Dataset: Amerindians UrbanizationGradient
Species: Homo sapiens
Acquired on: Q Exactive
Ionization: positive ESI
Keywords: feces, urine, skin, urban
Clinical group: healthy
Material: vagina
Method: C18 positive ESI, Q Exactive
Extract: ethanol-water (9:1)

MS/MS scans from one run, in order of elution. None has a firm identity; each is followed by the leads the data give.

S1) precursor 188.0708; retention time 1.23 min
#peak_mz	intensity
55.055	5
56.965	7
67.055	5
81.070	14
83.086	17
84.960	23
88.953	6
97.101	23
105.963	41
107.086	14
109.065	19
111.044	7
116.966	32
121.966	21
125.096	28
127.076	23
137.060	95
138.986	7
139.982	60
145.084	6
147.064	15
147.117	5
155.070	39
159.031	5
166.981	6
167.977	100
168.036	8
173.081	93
Ion formula probably C11H10NO2+. This scan alone may not settle the call. Much of the strong signal is not assigned to this ion.

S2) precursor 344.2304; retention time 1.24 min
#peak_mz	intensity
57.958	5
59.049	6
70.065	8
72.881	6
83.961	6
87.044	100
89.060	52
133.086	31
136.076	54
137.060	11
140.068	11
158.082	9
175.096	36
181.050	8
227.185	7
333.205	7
Small ions: 136.076 C8H10NO+, 89.060 C4H9O2+, 87.044 C4H7O2+, 70.065 C4H8N+, 59.049 C3H7O+. Commonly read as 136.076 (tyrosine immonium), 89.060 (polyethylene glycol unit), though other structures fit. Formula: undetermined. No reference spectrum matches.

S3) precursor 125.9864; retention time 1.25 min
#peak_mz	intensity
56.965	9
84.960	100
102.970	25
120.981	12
Probably not a sample metabolite as such: calcium adduct ion, CaC3H4NO2+.

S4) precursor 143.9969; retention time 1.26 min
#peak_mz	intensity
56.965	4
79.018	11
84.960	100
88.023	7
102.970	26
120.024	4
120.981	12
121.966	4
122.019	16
Likely inorganic or metal-containing ion.

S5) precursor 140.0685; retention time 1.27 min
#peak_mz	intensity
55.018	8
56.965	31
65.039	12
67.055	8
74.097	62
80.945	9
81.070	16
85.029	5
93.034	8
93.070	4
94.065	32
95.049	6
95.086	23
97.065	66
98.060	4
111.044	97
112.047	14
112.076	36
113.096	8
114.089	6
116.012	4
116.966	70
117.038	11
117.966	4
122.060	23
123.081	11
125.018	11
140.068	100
Formula: undetermined. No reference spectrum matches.

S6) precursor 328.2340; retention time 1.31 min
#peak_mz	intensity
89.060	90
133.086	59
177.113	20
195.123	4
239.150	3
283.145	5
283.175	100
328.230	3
Tentatively CCOCCOCCOCCOCCOCCOCCO (C14H30O7, [M+NH4]+). Likely class: Organooxygen compounds.
Possible structures for C14H30O7 [M+NH4]+ (probability): CCOCCOCCOCCOCCOCCOCCO, p=63% | other, p=37%
Peak assignments: 89.060 C4H9O2+ | 133.086 C6H13O3+ (loss of C8H21NO4) | 177.113 C8H17O4+ (loss of C6H17NO3) | 195.123 C8H19O5+ (loss of C6H15NO2) | 283.175 C12H27O7+ (loss of C2H7N) | 328.230 precursor

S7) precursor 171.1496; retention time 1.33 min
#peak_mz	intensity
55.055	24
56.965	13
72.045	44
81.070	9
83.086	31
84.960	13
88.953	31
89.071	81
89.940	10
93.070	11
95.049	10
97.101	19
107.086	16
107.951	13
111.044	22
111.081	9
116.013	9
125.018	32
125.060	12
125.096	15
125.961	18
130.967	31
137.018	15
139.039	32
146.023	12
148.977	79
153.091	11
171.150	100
[M+H]+ of C9H18N2O; a weak lead is 3-Cyclohexyl-1,1-dimethylurea, CN(C)C(=O)NC1CCCCC1 or something close to it. Much of the strong signal is not assigned to this ion.

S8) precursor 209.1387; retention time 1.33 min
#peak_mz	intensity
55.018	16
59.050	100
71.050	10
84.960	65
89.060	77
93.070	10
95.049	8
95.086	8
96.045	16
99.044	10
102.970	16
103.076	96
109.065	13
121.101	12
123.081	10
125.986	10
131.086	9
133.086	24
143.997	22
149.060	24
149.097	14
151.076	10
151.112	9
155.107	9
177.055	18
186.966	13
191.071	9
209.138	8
[M+H]+ of C9H20O5; a weak lead is COCCOCCOCCOCCO or something close to it.
Possible structures for C9H20O5 [M+H]+ (probability): COCCOCCOCCOCCO, p=42% | other, p=58%
Peak assignments: 55.018 C3H3O+ (loss of C6H18O4) | 59.050 C3H7O+ (loss of C6H14O4) | 71.050 C4H7O+ (loss of C5H14O4) | 89.060 C4H9O2+ (loss of C5H12O3) | 93.070 C7H9+ (loss of C2H12O5) | 95.049 C6H7O+ (loss of C3H14O4) | 95.086 C7H11+ (loss of C2H10O5) | 99.044 C5H7O2+ (loss of C4H14O3) | 103.076 C5H11O2+ (loss of C4H10O3) | 109.065 C7H9O+ (loss of C2H12O4) | 123.081 C8H11O+ (loss of CH10O4) | 133.086 C6H13O3+ (loss of C3H8O2) | 155.107 C9H15O2+ (loss of 3 H2O) | 209.138 precursor

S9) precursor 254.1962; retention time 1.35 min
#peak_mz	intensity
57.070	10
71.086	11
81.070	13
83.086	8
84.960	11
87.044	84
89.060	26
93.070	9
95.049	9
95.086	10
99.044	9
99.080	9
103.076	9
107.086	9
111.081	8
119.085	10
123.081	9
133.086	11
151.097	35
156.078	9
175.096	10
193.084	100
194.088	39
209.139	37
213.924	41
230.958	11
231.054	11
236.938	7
Likely formula C11H24O5 ([M+NH4]+, ion C11H28NO5+).
Peak assignments: 57.070 C4H9+ (loss of C7H19NO5) | 71.086 C5H11+ (loss of C6H17NO5) | 81.070 C6H9+ (loss of C5H19NO5) | 83.086 C6H11+ (loss of C5H17NO5) | 87.044 C4H7O2+ (loss of C7H21NO3) | 89.060 C4H9O2+ (loss of C7H19NO3) | 93.070 C7H9+ (loss of C4H19NO5) | 95.049 C6H7O+ (loss of C5H21NO4) | 95.086 C7H11+ (loss of C4H17NO5) | 99.044 C5H7O2+ (loss of C6H21NO3) | 99.080 C6H11O+ (loss of C5H17NO4) | 103.076 C5H11O2+ (loss of C6H17NO3) | 107.086 C8H11+ (loss of C3H17NO5) | 111.081 C7H11O+ (loss of C4H17NO4) | 119.085 C9H11+ (loss of C2H17NO5) | 123.081 C8H11O+ (loss of C3H17NO4) | 133.086 C6H13O3+ (loss of C5H15NO2) | 151.097 C6H15O4+ (loss of C5H13NO) | 209.139 C9H21O5+ (loss of C2H7N)

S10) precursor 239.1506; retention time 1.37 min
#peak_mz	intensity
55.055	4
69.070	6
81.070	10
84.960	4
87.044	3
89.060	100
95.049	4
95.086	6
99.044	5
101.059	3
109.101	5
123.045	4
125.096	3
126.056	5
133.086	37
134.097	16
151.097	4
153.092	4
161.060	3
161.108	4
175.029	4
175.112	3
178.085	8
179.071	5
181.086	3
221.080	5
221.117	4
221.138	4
Small ions: 134.097 C9H12N+, 95.086 C7H11+, 89.060 C4H9O2+, 81.070 C6H9+, 69.070 C5H9+. Commonly read as 89.060 (polyethylene glycol unit), though other structures fit. Formula: undetermined. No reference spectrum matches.

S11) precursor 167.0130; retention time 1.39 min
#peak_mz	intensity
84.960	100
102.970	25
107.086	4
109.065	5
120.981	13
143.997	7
Likely inorganic or metal-containing ion.

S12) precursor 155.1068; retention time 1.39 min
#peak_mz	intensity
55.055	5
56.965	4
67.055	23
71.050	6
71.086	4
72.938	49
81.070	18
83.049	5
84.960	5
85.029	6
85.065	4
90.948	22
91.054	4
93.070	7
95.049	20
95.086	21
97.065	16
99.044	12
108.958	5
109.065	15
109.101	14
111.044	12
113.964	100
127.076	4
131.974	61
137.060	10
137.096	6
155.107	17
Likely formula C9H14O2 ([M+H]+, ion C9H15O2+). Much of the strong signal is not assigned to this ion.

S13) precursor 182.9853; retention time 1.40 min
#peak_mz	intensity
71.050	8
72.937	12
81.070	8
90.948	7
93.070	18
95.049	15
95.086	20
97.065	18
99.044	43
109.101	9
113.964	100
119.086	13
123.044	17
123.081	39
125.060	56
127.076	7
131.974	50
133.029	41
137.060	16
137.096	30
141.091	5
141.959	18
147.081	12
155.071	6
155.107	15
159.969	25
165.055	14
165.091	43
Probably not a sample metabolite as such: iron adduct ion, FeC5H7N2O2+.

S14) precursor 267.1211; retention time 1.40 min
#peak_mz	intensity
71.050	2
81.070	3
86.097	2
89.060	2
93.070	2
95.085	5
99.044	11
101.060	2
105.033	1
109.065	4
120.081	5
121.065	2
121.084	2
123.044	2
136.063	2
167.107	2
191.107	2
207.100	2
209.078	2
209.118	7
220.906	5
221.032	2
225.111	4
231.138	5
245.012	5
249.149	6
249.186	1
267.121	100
Mass differences fit C2H2O to 225.111, C2H4O2 to 207.100. Small ions: 120.081 C8H10N+, 109.065 C7H9O+, 95.085 C7H11+, 93.070 C7H9+, 89.060 C4H9O2+, 86.097 C5H12N+, 81.070 C6H9+, 71.050 C4H7O+. Commonly read as 120.081 (phenylalanine immonium), 89.060 (polyethylene glycol unit), 86.097 (leucine or isoleucine immonium), though other structures fit. Formula: undetermined. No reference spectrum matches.

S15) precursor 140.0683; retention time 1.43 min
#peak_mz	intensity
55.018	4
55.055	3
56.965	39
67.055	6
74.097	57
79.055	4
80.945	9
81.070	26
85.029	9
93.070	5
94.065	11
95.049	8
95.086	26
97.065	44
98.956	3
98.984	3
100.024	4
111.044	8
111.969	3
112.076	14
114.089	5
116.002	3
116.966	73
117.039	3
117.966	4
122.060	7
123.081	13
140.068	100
Ion formula probably C5H11NNaO2+. This spectrum alone may not be enough to confirm it. Much of the strong signal is not assigned to this ion.

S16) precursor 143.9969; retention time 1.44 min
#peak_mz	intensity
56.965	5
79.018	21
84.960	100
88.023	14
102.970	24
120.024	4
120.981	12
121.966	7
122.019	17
Likely inorganic or metal-containing ion. This scan alone may not settle the call.

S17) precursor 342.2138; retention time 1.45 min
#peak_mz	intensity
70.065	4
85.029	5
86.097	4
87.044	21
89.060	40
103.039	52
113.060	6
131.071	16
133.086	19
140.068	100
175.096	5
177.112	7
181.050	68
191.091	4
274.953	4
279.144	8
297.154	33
Likely formula C14H28O8 ([M+NH4]+, ion C14H32NO8+).
Peak assignments: 85.029 C4H5O2+ | 87.044 C4H7O2+ | 89.060 C4H9O2+ | 103.039 C4H7O3+ | 113.060 C6H9O2+ | 131.071 C6H11O3+ | 133.086 C6H13O3+ | 175.096 C8H15O4+ (loss of C6H17NO4) | 177.112 C8H17O4+ (loss of C6H15NO4) | 181.050 C9H9O4+ (loss of C5H23NO4) | 279.144 C12H23O7+ (loss of C2H9NO) | 297.154 C12H25O8+ (loss of C2H7N)

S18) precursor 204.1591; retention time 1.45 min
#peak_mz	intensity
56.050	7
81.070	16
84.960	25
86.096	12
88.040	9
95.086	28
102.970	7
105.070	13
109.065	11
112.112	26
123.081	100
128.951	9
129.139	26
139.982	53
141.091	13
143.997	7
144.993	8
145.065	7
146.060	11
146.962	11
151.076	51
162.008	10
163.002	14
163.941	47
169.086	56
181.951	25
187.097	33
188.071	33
Composition C10H22NO3+; not identified further. Much of the strong signal is not assigned to this ion.

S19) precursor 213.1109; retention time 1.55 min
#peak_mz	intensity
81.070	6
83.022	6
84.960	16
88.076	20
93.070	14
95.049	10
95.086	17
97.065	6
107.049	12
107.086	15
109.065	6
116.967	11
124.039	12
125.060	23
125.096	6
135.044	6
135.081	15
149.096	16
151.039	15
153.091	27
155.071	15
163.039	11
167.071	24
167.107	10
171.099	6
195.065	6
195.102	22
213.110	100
Mass differences fit H2O to 195.102, CH2O2 to 167.107. Small ions: 155.071 C8H11O3+, 135.081 C9H11O+, 125.060 C7H9O2+, 109.065 C7H9O+, 107.086 C8H11+, 97.065 C6H9O+, 95.086 C7H11+, 93.070 C7H9+, 88.076 C4H10NO+, 81.070 C6H9+. Formula: undetermined. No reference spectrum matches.
